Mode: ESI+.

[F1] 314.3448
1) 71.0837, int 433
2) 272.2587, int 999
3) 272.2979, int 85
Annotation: Ion formula probably C20H44NO+. A better scan would help confirm this. Elutes at 7.6 min.

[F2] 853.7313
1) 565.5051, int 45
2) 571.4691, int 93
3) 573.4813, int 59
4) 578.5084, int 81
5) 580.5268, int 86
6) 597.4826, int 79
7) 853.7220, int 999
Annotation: Ion formula probably C53H98NaO6+. This ion alone may not settle the call. Elutes at 7.9 min.

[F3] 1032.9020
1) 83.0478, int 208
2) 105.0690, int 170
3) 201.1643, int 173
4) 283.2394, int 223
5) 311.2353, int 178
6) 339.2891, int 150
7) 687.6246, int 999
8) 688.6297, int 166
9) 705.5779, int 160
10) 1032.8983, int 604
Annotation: Composition C67H118NO6+; not identified further. A better scan would help confirm this. Elutes at 8.1 min.

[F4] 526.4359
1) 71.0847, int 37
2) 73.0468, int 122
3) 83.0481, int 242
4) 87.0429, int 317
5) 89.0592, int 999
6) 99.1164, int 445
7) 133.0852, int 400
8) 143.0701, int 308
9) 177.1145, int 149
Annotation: Ion formula probably C27H60NO8+. Elutes at 8.2 min.
Possible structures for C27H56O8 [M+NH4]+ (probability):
CCCCCCCCCCCCCOCCOCCOCCOCCOCCOCCOCCO (0.14)
other (0.86)
Peaks:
143.0701 C7H11O3+
99.1164 C7H15+
87.0429 C4H7O2+
83.0481 C5H7O+

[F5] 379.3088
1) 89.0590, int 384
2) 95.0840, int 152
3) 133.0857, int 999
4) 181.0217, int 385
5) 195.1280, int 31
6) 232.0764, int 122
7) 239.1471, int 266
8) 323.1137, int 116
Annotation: [M+H]+ of C20H42O6; a weak lead is 2-[2-[2-[2-(2-decoxyethoxy)ethoxy]ethoxy]ethoxy]ethanol, CCCCCCCCCCOCCOCCOCCOCCOCCO or something close to it. Elutes at 8.4 min.
Possible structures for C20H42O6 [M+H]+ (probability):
2-[2-[2-[2-(2-decoxyethoxy)ethoxy]ethoxy]ethoxy]ethanol, CCCCCCCCCCOCCOCCOCCOCCOCCO (0.60)
other (0.40)
Peaks:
133.0857 C6H13O3+
89.0590 C4H9O2+

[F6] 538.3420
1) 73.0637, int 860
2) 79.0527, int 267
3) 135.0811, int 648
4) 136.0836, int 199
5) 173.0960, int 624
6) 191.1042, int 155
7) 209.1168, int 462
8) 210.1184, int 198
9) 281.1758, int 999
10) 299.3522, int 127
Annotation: Composition C29H48NO8+; not identified further. A better scan would help confirm this. Elutes at 8.5 min.
Peaks:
281.1758 C19H23NO+•
209.1168 C12H17O3+
173.0960 C12H13O+
135.0811 C9H11O+
73.0637 C4H9O+

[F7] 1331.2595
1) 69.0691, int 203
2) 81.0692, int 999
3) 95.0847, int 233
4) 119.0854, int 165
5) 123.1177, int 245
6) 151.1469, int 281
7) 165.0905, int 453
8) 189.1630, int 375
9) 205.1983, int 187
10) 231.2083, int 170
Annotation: By mass alone: 119.0854 C9H11+, 81.0692 C6H9+. Elutes at 8.6 min.

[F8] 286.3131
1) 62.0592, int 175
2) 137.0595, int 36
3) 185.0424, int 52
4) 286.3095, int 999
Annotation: Ion C18H40NO+, likely [M+H]+ of C18H39NO; structure open. Elutes at 8.7 min.
Peaks:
286.3095 precursor
62.0592 C2H8NO+

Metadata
MS platform: 6560 Q-TOF LC/MS
Preparation in this study: Lipid extraction of zebrafish liver; LC-MS/MS on an Agilent 6560 ion mobility Q-TOF, MS2 acquisition of pooled QC samples.
Study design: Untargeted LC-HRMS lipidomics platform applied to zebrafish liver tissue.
Run type: pooled QC
Data set: Lipidomics of zebrafish liver tissues
